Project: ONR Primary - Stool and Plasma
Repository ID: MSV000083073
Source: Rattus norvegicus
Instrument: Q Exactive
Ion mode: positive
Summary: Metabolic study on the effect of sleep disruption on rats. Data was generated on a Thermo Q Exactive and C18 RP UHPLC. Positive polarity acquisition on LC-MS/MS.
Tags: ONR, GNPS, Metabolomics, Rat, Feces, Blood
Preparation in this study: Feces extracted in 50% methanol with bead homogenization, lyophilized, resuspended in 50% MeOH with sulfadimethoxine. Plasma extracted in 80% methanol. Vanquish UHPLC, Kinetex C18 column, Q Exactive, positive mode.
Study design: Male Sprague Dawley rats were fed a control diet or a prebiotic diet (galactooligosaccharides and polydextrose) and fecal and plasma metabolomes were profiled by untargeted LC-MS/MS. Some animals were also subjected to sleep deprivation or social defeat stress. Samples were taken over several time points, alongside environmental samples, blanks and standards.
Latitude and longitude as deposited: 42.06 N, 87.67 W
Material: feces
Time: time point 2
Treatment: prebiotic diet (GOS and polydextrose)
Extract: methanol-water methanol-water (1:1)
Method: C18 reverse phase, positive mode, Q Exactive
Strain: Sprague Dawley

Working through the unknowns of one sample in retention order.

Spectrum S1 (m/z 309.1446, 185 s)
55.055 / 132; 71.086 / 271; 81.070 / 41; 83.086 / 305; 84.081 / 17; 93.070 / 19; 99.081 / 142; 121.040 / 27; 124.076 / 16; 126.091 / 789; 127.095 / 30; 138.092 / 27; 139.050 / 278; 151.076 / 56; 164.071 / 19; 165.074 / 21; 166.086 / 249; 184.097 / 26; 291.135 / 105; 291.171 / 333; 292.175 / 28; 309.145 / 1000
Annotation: C15H21N2O5+; most likely C15H20N2O5 as [M+H]+. No structure assigned. This scan alone may not settle the call. Confidence 0.89.
Annotated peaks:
- m/z 55.055 C4H7+
- m/z 71.086 C5H11+
- m/z 81.070 C6H9+
- m/z 83.086 C6H11+
- m/z 99.081 C6H11O+
- m/z 126.091 C7H12NO+
- m/z 139.050 C6H7N2O2+
- m/z 151.076 C9H11O2+
- m/z 166.086 C9H12NO2+
- m/z 291.135 C15H19N2O4+ (loss of H2O)
- m/z 309.145 C15H21N2O5+ (precursor)

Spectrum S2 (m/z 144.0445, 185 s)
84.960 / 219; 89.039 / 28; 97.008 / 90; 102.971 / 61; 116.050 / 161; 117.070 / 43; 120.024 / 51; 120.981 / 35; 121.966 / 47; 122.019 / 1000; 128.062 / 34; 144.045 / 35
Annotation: Best ion formula, uncertain: C9H6NO+. This scan alone may not settle the call. Much of the strong signal is not assigned to this ion.

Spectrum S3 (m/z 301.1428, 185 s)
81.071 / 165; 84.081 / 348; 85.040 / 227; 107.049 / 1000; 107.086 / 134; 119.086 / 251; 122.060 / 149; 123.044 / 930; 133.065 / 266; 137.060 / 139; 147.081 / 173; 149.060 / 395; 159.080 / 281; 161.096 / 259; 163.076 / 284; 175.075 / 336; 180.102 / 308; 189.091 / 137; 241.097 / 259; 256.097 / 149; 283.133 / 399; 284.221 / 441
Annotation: Neutral losses: H2O to 283.133. Small ions: 123.044 C7H7O2+, 122.060 C7H8NO+, 119.086 C9H11+, 107.086 C8H11+, 107.049 C7H7O+, 85.040 C3H5N2O+, 84.081 C5H10N+, 81.071 C6H9+. Possible markers: 84.081 (lysine or pipecolate immonium). No confident formula. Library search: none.

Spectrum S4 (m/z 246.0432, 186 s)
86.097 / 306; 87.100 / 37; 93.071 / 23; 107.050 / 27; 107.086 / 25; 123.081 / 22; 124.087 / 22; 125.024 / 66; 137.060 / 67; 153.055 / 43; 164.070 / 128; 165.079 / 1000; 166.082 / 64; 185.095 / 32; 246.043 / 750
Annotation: Tentative formulas, best first: C9H12NO5S+ (81% of fragment height). If right, neutral C9H11NO5S, [M+H]+. Assuming C9H12NO5S+: peaks explained: 164.070 C9H10NO2+, 153.055 C8H9O3+, 137.060 C8H9O2+, 125.024 C6H5O3+. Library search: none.

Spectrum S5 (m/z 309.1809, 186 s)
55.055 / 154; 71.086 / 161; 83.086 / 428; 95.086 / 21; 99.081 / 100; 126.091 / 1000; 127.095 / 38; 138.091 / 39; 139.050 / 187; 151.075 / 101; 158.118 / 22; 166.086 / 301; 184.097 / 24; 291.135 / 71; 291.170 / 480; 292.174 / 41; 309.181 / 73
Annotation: Best ion formula, uncertain: C19H26NaO2+. Another ion of the same compound would help confirm this.

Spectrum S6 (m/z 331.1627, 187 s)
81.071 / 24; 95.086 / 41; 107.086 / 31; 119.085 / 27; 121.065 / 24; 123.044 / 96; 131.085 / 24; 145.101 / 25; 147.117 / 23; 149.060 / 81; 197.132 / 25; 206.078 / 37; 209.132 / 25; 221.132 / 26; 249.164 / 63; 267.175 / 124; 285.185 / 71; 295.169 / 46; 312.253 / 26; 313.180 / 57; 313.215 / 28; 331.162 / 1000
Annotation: Small ions: 147.117 C11H15+, 145.101 C11H13+, 131.085 C10H11+, 123.044 C7H7O2+, 121.065 C8H9O+, 119.085 C9H11+, 107.086 C8H11+, 95.086 C7H11+, 81.071 C6H9+. No confident formula. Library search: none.

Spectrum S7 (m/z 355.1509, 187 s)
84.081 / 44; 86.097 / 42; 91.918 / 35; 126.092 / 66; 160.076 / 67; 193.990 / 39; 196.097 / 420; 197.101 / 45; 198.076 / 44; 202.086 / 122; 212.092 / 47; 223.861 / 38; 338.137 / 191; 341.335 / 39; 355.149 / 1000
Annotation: Small ions: 126.092 C7H12NO+, 86.097 C5H12N+, 84.081 C5H10N+. No confident formula. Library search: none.

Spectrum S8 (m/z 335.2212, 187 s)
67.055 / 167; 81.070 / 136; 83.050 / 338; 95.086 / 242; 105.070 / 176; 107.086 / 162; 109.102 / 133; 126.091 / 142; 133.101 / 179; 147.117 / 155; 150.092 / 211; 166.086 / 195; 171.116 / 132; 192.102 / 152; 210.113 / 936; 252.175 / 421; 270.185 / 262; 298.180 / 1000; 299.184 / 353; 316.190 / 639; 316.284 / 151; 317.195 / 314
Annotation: Ion formula C20H31O4+; adduct and structure open. This scan alone may not settle the call.

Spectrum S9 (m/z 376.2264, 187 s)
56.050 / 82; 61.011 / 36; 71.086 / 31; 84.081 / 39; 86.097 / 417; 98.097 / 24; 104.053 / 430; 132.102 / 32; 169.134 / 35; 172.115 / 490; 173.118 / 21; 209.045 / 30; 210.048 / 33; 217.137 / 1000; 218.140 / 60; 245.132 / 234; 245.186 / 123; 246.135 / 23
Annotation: C17H34N3O4S+; most likely C17H33N3O4S as [M+H]+. No structure assigned. Class: Carboxylic acids and derivatives. This scan alone may not settle the call. Confidence 0.89.
Annotated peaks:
- m/z 56.050 C3H6N+
- m/z 86.097 C5H12N+
- m/z 104.053 C4H10NS+
- m/z 172.115 C9H18NS+
- m/z 217.137 C10H21N2OS+
- m/z 245.132 C11H21N2O2S+
- m/z 245.186 C12H25N2O3+

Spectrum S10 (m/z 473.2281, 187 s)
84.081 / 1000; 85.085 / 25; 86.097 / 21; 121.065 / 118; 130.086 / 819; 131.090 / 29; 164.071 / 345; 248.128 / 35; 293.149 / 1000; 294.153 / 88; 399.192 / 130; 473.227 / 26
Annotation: Tentative formulas, best first: C25H33N2O7+ (85% of fragment height). Assuming C25H33N2O7+: peaks explained: 399.192 C22H27N2O5+, 293.149 C15H21N2O4+, 164.071 C9H10NO2+, 130.086 C6H12NO2+, 121.065 C8H9O+, 84.081 C5H10N+. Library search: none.

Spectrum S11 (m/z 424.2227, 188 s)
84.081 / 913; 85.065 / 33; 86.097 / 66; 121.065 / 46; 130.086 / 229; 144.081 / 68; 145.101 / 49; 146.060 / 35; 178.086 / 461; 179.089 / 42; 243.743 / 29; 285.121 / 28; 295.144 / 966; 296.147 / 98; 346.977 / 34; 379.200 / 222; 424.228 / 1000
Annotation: Small ions: 145.101 C11H13+, 144.081 C10H10N+, 130.086 C6H12NO2+, 86.097 C5H12N+, 84.081 C5H10N+. Possible markers: 84.081 (lysine or pipecolate immonium). No confident formula. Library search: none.

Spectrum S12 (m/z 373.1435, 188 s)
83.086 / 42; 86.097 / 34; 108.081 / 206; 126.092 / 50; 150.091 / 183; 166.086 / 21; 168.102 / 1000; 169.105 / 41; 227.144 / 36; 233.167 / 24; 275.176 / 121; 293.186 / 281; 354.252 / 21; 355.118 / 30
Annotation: Small ions: 150.091 C9H12NO+, 126.092 C7H12NO+, 108.081 C7H10N+. Tentative formulas, best first: C16H25N2O6S+ (87% of fragment height). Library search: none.

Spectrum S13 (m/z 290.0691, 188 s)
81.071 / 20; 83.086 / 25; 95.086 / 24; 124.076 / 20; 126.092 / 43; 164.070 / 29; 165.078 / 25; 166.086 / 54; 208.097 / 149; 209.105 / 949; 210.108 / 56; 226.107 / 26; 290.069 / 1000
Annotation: Tentative formulas, best first: C11H16NO6S+ (78% of fragment height). If right, neutral C11H15NO6S, [M+H]+. Assuming C11H16NO6S+: peaks explained: 208.097 C11H14NO3+, 166.086 C9H12NO2+, 126.092 C7H12NO+. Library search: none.

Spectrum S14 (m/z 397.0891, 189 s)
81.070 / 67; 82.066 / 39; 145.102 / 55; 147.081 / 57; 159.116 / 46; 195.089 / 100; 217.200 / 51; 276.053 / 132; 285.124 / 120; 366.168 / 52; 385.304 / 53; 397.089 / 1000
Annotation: Best ion formula, uncertain: C19H18NaO8+. Another ion of the same compound would help confirm this.

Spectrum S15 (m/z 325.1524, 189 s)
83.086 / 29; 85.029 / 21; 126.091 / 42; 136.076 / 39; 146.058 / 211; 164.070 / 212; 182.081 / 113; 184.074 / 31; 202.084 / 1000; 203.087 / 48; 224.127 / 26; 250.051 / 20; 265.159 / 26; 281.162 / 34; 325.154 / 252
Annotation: Best ion formula, uncertain: C17H22N2NaO3+. Confidence 0.74.
Annotated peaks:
- m/z 126.091 C7H12NO+
- m/z 146.058 C7H9NNaO+
- m/z 164.070 C9H10NO2+
- m/z 182.081 C9H12NO3+
- m/z 202.084 C10H13NNaO2+
- m/z 325.154 C17H22N2NaO3+ (precursor)

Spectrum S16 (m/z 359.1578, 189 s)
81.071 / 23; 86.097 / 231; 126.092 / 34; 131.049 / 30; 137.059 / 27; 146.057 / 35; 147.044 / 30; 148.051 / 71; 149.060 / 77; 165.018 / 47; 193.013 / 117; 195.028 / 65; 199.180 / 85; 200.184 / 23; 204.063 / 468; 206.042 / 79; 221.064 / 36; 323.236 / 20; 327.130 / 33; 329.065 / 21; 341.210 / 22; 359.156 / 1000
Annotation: C17H24N2NaO5+; most likely C17H24N2O5 as [M+Na]+. No structure assigned. This scan alone may not settle the call. Confidence 0.73.
Annotated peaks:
- m/z 81.071 C6H9+
- m/z 86.097 C5H12N+
- m/z 126.092 C7H12NO+
- m/z 131.049 C9H7O+
- m/z 137.059 C8H9O2+
- m/z 146.057 C7H9NNaO+
- m/z 147.044 C9H7O2+
- m/z 148.051 C9H8O2+•
- m/z 149.060 C9H9O2+
- m/z 165.018 C8H5O4+
- m/z 193.013 C9H5O5+
- m/z 195.028 C9H7O5+
- m/z 204.063 C9H11NNaO3+
- m/z 206.042 C8H9NNaO4+
- m/z 359.156 C17H24N2NaO5+ (precursor)

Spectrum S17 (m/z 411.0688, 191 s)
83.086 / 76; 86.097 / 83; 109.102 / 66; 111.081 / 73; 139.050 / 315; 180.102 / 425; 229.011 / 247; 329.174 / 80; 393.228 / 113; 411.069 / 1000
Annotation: Small ions: 139.050 C6H7N2O2+, 109.102 C8H13+, 86.097 C5H12N+, 83.086 C6H11+. Possible markers: 86.097 (leucine or isoleucine immonium). Tentative formulas, best first: C21H20BrN2O2+ (74% of fragment height). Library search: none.

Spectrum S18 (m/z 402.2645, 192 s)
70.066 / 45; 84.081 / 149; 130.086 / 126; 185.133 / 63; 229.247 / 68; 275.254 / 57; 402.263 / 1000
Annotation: Best ion formula, uncertain: C24H36NO4+. This scan alone may not settle the call. Confidence 0.86.
Annotated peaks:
- m/z 70.066 C4H8N+
- m/z 84.081 C5H10N+
- m/z 130.086 C6H12NO2+
- m/z 185.133 C14H17+
- m/z 402.263 C24H36NO4+ (precursor)
Chance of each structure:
- Aspochalasin E, CC1=CC2C=C(C)C(C)C3C(CC(C)C)NC(=O)C23C(=O)CC(O)C(O)C(O)CC1 as [M+H-H2O]+ (0.14)
- Aspochalasin S, CC1=CC2C=C(C)C(C)C3C(CC(C)C)NC(=O)C23C(=O)CC(O)C(=O)CCC1 as [M+H]+ (0.09)
- Flavipesine A, C=C1CCC(O)C23CCC(O)(O2)C24C(=O)NC(CC(C)C)C2C(C)C(C)=CC4C13 as [M+H]+ (0.05)
- not listed (0.72)

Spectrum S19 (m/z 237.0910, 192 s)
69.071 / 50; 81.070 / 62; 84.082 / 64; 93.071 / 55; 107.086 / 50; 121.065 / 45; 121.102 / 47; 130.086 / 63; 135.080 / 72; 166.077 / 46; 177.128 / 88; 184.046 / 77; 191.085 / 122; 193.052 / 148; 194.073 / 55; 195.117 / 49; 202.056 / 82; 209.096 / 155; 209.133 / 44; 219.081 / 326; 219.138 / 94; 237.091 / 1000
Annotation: Neutral losses: H2O to 219.081, CO to 209.096, CH2O2 to 191.085. Small ions: 93.071 C7H9+, 84.082 C5H10N+, 81.070 C6H9+, 69.071 C5H9+. Possible markers: 84.082 (lysine or pipecolate immonium). No confident formula. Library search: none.

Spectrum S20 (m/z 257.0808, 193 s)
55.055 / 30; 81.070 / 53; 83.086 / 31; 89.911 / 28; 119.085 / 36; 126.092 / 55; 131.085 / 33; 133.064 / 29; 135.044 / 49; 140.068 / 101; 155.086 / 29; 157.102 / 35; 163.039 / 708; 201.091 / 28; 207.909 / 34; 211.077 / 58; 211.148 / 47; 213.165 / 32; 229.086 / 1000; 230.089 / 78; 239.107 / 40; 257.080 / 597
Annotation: C15H13O4+; most likely C15H12O4 as [M+H]+. No structure assigned. Confidence 0.70.
Annotated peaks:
- m/z 135.044 C8H7O2+
- m/z 163.039 C9H7O3+ (loss of C6H6O)
- m/z 229.086 C14H13O3+ (loss of CO)
- m/z 257.080 C15H13O4+ (precursor)

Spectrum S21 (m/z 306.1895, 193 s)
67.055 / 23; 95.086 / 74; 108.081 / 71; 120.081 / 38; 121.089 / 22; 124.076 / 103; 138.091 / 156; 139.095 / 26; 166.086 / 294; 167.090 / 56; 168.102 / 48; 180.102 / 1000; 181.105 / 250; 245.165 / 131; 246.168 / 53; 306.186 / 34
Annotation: Best ion formula, uncertain: C17H25N2O3+. What was isolated is the M+1 isotope of that ion. Confidence 0.88.

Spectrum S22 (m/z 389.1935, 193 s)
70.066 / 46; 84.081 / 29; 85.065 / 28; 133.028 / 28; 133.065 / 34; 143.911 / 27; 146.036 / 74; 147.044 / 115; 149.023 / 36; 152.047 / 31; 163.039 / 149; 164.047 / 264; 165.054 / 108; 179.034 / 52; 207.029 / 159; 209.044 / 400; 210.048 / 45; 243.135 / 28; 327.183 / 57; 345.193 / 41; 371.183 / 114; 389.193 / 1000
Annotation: Neutral losses: H2O to 371.183. Small ions: 85.065 C5H9O+, 84.081 C5H10N+, 70.066 C4H8N+. No confident formula. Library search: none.
